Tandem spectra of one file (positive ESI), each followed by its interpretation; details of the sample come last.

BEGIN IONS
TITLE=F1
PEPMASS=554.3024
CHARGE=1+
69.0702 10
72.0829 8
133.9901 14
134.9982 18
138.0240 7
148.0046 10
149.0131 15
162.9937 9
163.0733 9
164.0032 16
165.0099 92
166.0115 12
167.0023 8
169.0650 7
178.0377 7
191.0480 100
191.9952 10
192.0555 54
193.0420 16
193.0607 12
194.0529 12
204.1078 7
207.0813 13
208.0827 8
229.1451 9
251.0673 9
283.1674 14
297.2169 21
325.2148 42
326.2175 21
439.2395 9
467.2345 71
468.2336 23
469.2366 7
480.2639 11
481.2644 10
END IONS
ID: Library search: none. No confident formula. By mass alone: 69.0702 C5H9+. RT = 7.8 min

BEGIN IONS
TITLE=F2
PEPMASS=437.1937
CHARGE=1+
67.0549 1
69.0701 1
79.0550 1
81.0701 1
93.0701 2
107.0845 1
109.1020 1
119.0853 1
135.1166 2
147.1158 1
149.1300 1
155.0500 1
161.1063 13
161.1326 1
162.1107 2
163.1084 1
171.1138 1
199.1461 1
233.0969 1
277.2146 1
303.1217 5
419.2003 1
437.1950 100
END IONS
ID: Ion formula probably C24H30NaO6+. This scan alone may not settle the call. RT = 7.8 min

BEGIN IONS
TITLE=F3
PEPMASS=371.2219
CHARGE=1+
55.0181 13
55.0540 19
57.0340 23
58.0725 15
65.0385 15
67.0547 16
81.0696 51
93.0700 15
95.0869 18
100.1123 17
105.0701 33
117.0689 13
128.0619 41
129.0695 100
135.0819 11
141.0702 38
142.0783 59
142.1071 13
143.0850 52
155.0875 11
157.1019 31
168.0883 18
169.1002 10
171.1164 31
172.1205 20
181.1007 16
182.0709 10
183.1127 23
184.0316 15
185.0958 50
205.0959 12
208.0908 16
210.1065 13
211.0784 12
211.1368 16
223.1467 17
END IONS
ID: Ion C23H31O4+, likely [M+H]+ of C23H30O4; structure open. (p = 0.84). RT = 8.0 min.
Fragment ions: m/z 55.0181 C3H3O+ | m/z 55.0540 C4H7+ | m/z 57.0340 C3H5O+ | m/z 65.0385 C5H5+ | m/z 67.0547 C5H7+ | m/z 81.0696 C6H9+ | m/z 93.0700 C7H9+ | m/z 105.0701 C8H9+ | m/z 117.0689 C9H9+ | m/z 128.0619 C10H8+• | m/z 129.0695 C10H9+ | m/z 141.0702 C11H9+ | m/z 142.0783 C11H10+• | m/z 143.0850 C11H11+ | m/z 157.1019 C12H13+ | m/z 169.1002 C13H13+ | m/z 171.1164 C13H15+ | m/z 181.1007 C14H13+ | m/z 185.0958 C13H13O+

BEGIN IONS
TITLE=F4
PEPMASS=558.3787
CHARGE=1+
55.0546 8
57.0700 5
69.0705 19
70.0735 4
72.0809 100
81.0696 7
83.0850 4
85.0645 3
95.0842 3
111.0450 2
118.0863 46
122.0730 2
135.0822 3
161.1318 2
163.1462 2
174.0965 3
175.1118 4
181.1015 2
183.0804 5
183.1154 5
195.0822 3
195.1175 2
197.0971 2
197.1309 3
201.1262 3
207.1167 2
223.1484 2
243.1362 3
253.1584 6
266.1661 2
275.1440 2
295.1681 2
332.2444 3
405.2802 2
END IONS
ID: Ion formula probably C33H52NO6+. (p = 0.83). RT = 8.0 min.
Fragment ions: m/z 55.0546 C4H7+ | m/z 57.0700 C4H9+ | m/z 69.0705 C5H9+ | m/z 72.0809 C4H10N+ | m/z 81.0696 C6H9+ | m/z 118.0863 C5H12NO2+ | m/z 183.0804 C13H11O+ | m/z 253.1584 C18H21O+

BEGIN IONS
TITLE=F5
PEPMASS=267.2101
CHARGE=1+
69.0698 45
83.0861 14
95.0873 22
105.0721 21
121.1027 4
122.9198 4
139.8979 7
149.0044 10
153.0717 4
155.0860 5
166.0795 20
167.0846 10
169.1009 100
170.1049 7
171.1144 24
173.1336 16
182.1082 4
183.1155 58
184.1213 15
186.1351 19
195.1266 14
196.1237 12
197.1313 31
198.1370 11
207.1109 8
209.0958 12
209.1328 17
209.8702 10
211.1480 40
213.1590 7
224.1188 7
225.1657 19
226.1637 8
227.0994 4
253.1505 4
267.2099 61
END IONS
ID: Composition C20H27+; not identified further. This scan alone may not settle the call. RT = 8.0 min

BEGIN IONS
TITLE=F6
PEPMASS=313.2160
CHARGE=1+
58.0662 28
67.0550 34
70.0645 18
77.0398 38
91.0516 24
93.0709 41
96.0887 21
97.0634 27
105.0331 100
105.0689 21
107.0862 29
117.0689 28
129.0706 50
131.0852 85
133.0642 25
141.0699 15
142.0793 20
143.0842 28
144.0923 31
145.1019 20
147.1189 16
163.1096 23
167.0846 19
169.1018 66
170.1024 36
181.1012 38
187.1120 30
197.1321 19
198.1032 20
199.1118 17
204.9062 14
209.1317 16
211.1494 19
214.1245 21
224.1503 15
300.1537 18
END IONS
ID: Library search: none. No confident formula. By mass alone: 141.0699 C11H9+, 131.0852 C10H11+, 105.0331 C7H5O+. Possible markers: 105.0331 (benzoyl). RT = 8.1 min

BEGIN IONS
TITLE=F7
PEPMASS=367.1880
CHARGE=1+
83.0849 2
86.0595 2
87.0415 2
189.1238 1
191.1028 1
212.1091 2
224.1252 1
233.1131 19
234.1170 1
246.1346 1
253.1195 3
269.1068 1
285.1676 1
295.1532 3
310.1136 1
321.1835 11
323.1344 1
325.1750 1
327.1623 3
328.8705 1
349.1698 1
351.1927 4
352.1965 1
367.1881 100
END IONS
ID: Ion formula probably C21H28NaO4+. RT = 8.2 min

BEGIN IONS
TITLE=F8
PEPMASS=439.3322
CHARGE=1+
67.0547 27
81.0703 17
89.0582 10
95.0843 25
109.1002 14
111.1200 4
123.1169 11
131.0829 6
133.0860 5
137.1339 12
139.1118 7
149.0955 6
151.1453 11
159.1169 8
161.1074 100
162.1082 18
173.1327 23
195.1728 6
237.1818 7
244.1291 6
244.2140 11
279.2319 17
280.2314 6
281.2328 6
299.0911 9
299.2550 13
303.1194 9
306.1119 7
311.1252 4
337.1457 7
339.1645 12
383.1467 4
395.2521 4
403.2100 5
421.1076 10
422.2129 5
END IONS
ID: Ion formula probably C28H43N2O2+. (p = 0.50). RT = 8.4 min.
Fragment ions: m/z 67.0547 C5H7+ | m/z 81.0703 C6H9+ | m/z 123.1169 C9H15+ | m/z 139.1118 C9H15O+ | m/z 149.0955 C10H13O+ | m/z 159.1169 C12H15+ | m/z 161.1074 C10H13N2+ | m/z 173.1327 C13H17+ | m/z 279.2319 C18H31O2+

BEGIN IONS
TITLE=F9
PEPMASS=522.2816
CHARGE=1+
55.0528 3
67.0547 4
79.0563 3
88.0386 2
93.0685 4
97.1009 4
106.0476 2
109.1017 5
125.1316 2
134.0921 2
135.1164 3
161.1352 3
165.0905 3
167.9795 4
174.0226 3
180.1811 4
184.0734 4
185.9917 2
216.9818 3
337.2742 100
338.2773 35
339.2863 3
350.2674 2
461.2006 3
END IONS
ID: Ion formula probably C24H45NO9P+. This spectrum alone may not be enough to confirm it. (p = 0.54). RT = 8.5 min.
Fragment ions: m/z 67.0547 C5H7+ | m/z 109.1017 C8H13+ | m/z 337.2742 C21H37O3+

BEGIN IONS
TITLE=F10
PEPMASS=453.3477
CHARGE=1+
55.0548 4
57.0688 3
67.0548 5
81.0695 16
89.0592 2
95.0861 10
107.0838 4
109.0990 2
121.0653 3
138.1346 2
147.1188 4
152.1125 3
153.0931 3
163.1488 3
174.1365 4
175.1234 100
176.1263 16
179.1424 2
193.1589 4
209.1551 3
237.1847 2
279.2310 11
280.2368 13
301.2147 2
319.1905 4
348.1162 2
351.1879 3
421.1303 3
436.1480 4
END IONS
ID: Ion formula probably C29H45N2O2+. (p = 0.82). RT = 8.5 min.
Fragment ions: m/z 55.0548 C4H7+ | m/z 67.0548 C5H7+ | m/z 81.0695 C6H9+ | m/z 95.0861 C7H11+ | m/z 175.1234 C11H15N2+ | m/z 193.1589 C13H21O+ | m/z 279.2310 C18H31O2+

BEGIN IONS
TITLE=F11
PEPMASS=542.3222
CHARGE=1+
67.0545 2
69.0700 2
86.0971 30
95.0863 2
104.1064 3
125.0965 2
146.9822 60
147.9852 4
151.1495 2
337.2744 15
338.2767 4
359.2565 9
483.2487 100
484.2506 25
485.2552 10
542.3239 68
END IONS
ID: Ion C26H50NNaO7P+, likely [M+Na]+ of C26H50NO7P; structure open. Class: Glycerophospholipids. (p = 0.96). RT = 8.6 min.
Fragment ions: m/z 86.0971 C5H12N+ | m/z 146.9822 C2H5NaO4P+ | m/z 337.2744 C21H37O3+ | m/z 359.2565 C21H36NaO3+ | m/z 483.2487 C23H41NaO7P+ loss of C3H9N | m/z 542.3239 precursor

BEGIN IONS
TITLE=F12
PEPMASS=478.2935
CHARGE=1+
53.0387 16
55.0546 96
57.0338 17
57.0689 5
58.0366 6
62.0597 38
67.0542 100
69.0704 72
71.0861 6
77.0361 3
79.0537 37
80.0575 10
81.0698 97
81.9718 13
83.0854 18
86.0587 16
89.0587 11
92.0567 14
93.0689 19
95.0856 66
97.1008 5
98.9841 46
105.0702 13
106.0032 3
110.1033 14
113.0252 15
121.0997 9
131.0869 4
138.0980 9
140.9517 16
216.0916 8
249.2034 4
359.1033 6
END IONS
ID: A weak lead: LPE 18:2, C23H44NO7P, [M+H]+. This scan alone may not settle the call. (p = 0.66). RT = 8.6 min.
Fragment ions: m/z 53.0387 C4H5+ | m/z 55.0546 C4H7+ | m/z 57.0338 C3H5O+ | m/z 57.0689 C4H9+ | m/z 62.0597 C2H8NO+ | m/z 67.0542 C5H7+ | m/z 69.0704 C5H9+ | m/z 71.0861 C5H11+ | m/z 79.0537 C6H7+ | m/z 81.0698 C6H9+ | m/z 83.0854 C6H11+ | m/z 93.0689 C7H9+ | m/z 95.0856 C7H11+ | m/z 97.1008 C7H13+ | m/z 98.9841 H4O4P+ | m/z 105.0702 C8H9+

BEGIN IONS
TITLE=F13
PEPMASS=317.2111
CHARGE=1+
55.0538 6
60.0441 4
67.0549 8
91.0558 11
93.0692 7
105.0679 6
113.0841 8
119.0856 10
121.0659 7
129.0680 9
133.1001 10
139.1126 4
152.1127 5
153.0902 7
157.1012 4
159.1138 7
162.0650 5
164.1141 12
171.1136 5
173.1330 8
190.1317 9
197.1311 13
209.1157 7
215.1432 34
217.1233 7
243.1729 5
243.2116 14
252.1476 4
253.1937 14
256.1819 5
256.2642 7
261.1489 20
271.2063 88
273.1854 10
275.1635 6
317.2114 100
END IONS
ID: Ion C20H29O3+, likely [M+H]+ of C20H28O3; structure open. (p = 0.76). RT = 8.6 min.
Fragment ions: m/z 55.0538 C4H7+ | m/z 67.0549 C5H7+ | m/z 93.0692 C7H9+ | m/z 119.0856 C9H11+ | m/z 139.1126 C9H15O+ | m/z 153.0902 C9H13O2+ | m/z 157.1012 C12H13+ | m/z 173.1330 C13H17+ | m/z 215.1432 C15H19O+ | m/z 243.2116 C18H27+ loss of C2H2O3 | m/z 261.1489 C16H21O3+ loss of C4H8 | m/z 271.2063 C19H27O+ loss of CH2O2 | m/z 273.1854 C18H25O2+ loss of C2H4O | m/z 275.1635 C17H23O3+ loss of C3H6 | m/z 317.2114 precursor
Ranked candidates for C20H28O3 [M+H]+: 0.14 7-oxo-13-epi-pimara-8,15-dien-18-oic acid, C=CC1(C)CCC2=C(C1)C(=O)CC1C(C)(C(=O)O)CCCC21C | 0.03 Gibberellin A12 aldehyde, C=C1CC23CC1CCC2C1(C)CCCC(C)(C(=O)O)C1C3C=O | 0.83 none of these

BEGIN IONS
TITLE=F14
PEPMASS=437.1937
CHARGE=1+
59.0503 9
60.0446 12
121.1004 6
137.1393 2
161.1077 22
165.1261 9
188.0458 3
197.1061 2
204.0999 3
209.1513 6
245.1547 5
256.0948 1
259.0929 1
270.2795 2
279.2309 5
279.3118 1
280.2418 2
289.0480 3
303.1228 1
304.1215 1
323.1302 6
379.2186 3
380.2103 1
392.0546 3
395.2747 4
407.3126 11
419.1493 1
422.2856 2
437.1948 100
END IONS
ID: Ion formula probably C24H30NaO6+. This scan alone may not settle the call. RT = 8.6 min

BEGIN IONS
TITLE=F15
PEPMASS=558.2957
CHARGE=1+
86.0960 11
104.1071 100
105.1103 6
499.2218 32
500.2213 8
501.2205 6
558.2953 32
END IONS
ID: A weak lead: LPC 18:2, C26H50NO7P, [M+K]+. (p = 0.57). RT = 8.7 min.
Fragment ions: m/z 86.0960 C5H12N+ | m/z 104.1071 C5H14NO+ | m/z 499.2218 C23H41KO7P+ loss of C3H9N | m/z 558.2953 precursor

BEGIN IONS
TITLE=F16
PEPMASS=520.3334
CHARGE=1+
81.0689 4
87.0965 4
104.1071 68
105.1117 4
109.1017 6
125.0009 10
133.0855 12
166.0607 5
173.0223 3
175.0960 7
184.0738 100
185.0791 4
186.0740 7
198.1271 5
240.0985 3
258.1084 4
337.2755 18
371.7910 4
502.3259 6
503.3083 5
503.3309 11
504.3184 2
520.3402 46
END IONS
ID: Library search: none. No confident formula. By mass alone: 133.0855 C6H13O3+, 109.1017 C8H13+, 104.1071 C5H14NO+. Possible markers: 104.1071 (choline). RT = 8.9 min

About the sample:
Source: Tolypocladium inflatum
Mass spectrometer: 6545 Q-TOF LC/MS
Preparation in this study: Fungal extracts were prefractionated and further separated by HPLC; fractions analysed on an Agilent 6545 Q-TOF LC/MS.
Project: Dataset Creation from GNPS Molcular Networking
